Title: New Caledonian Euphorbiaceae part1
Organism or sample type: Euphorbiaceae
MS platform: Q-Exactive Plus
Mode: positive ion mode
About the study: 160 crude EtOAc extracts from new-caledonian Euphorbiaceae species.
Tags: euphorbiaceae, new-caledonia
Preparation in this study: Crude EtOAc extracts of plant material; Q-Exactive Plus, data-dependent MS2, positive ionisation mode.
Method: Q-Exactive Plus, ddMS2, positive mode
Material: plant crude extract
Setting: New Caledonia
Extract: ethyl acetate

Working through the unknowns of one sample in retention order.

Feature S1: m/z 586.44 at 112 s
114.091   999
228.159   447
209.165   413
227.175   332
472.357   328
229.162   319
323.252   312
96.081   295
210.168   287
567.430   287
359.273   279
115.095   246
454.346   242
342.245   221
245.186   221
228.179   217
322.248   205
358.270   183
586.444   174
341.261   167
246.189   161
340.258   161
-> Small ions: 96.081 C6H10N+.

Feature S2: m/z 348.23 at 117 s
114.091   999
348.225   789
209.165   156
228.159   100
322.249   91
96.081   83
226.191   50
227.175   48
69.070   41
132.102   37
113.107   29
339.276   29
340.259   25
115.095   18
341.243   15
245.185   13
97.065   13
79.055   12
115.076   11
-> Small ions: 96.081 C6H10N+.

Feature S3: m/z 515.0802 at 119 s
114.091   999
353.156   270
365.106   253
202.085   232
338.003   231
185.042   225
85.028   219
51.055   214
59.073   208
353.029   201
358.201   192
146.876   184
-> Small ions: 85.028 C4H5O2+.
